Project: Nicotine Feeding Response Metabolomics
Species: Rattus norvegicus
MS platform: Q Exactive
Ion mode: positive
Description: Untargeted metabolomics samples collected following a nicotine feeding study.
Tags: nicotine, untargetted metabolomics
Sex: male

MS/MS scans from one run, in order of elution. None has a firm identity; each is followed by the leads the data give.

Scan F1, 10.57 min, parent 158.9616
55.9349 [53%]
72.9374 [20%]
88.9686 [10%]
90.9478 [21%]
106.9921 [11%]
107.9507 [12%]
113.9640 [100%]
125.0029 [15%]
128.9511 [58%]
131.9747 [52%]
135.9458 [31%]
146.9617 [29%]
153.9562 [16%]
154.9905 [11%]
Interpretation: Reads as inorganic or metal-containing ion.

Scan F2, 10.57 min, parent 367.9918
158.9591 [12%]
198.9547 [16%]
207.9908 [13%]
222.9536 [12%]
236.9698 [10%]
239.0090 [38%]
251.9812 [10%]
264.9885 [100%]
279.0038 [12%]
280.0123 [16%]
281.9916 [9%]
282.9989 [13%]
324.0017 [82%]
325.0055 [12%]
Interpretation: Reads as metal adduct ion.

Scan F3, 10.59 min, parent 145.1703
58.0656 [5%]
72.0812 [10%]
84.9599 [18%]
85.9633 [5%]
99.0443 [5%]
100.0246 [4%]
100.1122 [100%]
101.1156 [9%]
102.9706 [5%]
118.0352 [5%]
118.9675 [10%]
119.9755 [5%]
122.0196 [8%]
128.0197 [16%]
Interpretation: Ion C8H21N2+, likely [M+H]+ of C8H20N2; structure open.
Peak formulas, by exact mass: 100.1122 C6H14N+; 72.0812 C4H10N+; 58.0656 C3H8N+

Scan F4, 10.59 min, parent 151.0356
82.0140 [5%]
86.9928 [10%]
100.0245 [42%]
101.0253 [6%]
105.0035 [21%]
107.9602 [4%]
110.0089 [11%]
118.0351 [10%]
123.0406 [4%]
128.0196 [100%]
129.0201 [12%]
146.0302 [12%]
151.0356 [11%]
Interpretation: Likely magnesium adduct ion: MgC5H7N2O2+.

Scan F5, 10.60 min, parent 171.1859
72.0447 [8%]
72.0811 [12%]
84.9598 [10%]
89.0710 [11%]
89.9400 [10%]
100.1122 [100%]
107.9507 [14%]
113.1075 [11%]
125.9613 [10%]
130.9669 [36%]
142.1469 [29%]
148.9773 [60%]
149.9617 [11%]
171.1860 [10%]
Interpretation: Ion C10H23N2+, likely [M+H]+ of C10H22N2; structure open.
Peak formulas, by exact mass: 171.1860 precursor; 113.1075 C6H13N2+; 100.1122 C6H14N+; 72.0811 C4H10N+

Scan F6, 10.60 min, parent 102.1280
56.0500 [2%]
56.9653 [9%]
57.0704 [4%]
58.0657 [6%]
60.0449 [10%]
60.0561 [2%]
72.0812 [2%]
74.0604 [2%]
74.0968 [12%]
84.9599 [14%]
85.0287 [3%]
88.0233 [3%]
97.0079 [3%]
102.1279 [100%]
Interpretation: Ion C6H16N+, likely [M+H]+ of C6H15N; structure open.

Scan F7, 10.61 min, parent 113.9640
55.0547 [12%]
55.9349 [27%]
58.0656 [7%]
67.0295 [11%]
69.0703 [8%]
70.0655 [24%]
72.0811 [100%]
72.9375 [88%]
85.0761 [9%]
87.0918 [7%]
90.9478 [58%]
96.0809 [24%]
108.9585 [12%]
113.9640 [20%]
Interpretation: Likely iron adduct ion: FeC2H4NO+. A better scan would help confirm this.

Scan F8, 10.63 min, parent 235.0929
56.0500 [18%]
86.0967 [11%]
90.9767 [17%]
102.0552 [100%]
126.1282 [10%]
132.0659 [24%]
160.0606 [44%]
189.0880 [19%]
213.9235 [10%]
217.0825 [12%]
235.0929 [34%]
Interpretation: Likely Ethylenediaminetriacetic acid, O=C(O)CNCCN(CC(=O)O)CC(=O)O (C8H14N2O6, [M+H]+). Class: Carboxylic acids and derivatives.
Peak formulas, by exact mass: 235.0929 precursor; 217.0825 C8H13N2O5+; 189.0880 C7H13N2O4+; 160.0606 C6H10NO4+ from *CCN(CC(=O)O)CC(=O)O; 132.0659 C5H10NO3+; 102.0552 C4H8NO2+ from *CCNCC(=O)O; 86.0967 C5H12N+; 56.0500 C3H6N+
Chance of each structure for C8H14N2O6 [M+H]+: Ethylenediaminetriacetic acid, O=C(O)CNCCN(CC(=O)O)CC(=O)O: 0.74; none of these: 0.26

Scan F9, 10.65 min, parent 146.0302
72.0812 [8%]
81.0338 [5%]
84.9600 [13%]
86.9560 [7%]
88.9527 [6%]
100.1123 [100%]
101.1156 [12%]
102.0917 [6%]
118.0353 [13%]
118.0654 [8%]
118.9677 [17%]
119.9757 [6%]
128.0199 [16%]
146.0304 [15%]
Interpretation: Losses from the precursor: H2O to 128.0199, CO to 118.0353.

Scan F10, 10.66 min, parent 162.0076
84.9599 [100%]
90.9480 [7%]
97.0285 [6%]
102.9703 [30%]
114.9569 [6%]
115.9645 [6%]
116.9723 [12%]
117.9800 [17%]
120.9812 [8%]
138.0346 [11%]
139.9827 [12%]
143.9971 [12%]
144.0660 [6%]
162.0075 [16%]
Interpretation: Reads as inorganic or metal-containing ion.

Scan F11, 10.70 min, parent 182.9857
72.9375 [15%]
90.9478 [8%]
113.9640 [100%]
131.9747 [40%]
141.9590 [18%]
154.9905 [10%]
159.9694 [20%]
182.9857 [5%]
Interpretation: Reads as inorganic or metal-containing ion.

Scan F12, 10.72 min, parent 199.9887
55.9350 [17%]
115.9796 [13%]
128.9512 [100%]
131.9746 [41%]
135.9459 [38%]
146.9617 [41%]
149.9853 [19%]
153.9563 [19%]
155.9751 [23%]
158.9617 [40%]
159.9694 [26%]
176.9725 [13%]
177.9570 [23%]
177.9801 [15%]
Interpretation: Reads as inorganic or metal-containing ion.

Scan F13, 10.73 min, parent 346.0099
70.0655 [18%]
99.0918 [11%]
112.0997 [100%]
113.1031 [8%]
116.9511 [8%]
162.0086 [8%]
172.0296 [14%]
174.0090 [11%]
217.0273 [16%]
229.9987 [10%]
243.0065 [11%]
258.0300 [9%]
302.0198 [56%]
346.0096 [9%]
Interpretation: Losses from the precursor: CO2 to 302.0198. Small ions: 99.0918 C5H11N2+, 70.0655 C4H8N+. Possible markers: 70.0655 (proline immonium).

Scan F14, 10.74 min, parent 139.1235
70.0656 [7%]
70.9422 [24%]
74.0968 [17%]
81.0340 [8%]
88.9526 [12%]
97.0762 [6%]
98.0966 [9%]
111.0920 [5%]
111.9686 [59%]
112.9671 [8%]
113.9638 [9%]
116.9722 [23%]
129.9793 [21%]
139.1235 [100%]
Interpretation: Ion formula probably C8H15N2+. This spectrum alone may not be enough to confirm it. Much of the strong signal is not assigned to this ion.

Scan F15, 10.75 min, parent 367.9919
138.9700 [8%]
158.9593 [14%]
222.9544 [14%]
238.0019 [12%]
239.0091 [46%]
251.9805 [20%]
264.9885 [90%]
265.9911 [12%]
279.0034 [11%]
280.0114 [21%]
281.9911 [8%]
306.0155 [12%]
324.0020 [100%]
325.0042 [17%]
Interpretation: Reads as metal adduct ion.

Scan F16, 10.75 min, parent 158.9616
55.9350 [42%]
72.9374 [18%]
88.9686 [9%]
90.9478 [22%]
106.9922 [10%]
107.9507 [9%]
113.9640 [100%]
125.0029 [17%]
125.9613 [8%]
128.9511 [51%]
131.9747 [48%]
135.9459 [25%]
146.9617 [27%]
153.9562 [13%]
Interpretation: Reads as inorganic or metal-containing ion.

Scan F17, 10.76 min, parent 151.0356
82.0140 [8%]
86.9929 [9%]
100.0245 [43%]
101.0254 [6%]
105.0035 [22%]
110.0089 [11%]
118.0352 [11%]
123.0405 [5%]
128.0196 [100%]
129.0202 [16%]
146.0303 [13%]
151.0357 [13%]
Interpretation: Likely magnesium adduct ion: MgC5H7N2O2+.

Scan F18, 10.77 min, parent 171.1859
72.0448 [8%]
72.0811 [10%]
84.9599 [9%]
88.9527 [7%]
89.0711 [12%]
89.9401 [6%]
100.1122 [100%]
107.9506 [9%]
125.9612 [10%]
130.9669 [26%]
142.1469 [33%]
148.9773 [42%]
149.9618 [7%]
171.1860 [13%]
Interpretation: Ion C10H23N2+, likely [M+H]+ of C10H22N2; structure open.
Peak formulas, by exact mass: 171.1860 precursor; 100.1122 C6H14N+; 72.0811 C4H10N+

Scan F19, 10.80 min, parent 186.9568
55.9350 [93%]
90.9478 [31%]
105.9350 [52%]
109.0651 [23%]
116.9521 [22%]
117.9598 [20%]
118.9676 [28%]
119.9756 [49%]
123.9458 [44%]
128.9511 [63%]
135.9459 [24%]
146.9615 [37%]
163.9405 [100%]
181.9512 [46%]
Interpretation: Reads as inorganic or metal-containing ion.

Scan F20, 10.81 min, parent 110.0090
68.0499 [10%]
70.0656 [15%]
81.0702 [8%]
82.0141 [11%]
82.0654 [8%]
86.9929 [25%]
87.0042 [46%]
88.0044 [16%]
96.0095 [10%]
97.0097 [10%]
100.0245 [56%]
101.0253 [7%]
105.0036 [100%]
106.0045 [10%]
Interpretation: Likely magnesium adduct ion: MgC3H4NO2+.

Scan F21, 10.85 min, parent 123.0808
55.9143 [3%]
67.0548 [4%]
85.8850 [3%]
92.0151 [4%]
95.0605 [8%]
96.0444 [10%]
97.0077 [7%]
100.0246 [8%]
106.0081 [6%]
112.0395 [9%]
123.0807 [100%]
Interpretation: Ion formula C8H11O+; adduct and structure open. A better scan would help confirm this.

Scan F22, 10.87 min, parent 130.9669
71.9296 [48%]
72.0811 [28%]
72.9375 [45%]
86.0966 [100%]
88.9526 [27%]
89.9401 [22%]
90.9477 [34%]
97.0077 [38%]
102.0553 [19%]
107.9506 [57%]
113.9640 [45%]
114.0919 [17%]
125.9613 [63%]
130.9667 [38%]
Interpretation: Likely iron adduct ion: FeC2H5NO2+.

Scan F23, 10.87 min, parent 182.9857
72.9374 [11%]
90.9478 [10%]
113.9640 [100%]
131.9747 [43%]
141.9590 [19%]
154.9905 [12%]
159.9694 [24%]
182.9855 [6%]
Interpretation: Reads as inorganic or metal-containing ion.

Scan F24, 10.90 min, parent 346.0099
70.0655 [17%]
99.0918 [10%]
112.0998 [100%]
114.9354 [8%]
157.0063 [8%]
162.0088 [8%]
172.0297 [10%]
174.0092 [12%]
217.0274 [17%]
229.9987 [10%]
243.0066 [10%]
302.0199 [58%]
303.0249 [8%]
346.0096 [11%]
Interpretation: Losses from the precursor: CO2 to 302.0199. Small ions: 99.0918 C5H11N2+, 70.0655 C4H8N+. Possible markers: 70.0655 (proline immonium).

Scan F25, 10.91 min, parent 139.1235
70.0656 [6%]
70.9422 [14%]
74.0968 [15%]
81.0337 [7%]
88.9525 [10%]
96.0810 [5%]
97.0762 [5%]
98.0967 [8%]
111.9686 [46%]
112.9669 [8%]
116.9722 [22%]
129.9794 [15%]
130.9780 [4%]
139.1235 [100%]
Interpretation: Ion formula probably C8H15N2+. This spectrum alone may not be enough to confirm it.

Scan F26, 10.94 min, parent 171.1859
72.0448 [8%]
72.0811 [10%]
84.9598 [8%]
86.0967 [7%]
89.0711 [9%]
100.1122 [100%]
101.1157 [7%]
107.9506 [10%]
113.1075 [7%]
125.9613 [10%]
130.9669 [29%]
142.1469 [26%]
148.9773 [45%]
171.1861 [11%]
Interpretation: Ion C10H23N2+, likely [M+H]+ of C10H22N2; structure open.
Peak formulas, by exact mass: 171.1861 precursor; 113.1075 C6H13N2+; 100.1122 C6H14N+; 86.0967 C5H12N+; 72.0811 C4H10N+

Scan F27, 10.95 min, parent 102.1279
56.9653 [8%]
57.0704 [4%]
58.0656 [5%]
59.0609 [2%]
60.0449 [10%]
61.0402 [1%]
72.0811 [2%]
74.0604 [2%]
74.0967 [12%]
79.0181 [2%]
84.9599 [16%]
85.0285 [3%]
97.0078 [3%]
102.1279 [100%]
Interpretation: Ion C6H16N+, likely [M+H]+ of C6H15N; structure open.

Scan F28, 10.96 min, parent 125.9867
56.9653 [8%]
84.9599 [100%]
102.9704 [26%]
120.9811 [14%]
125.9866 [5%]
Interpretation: Likely calcium adduct ion: CaC3H4NO2+.

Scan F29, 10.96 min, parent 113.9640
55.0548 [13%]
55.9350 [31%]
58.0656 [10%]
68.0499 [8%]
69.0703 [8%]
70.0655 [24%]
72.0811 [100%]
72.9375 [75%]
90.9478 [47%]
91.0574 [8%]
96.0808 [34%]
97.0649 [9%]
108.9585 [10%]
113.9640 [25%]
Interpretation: Likely iron adduct ion: FeC2H4NO+. A better scan would help confirm this.
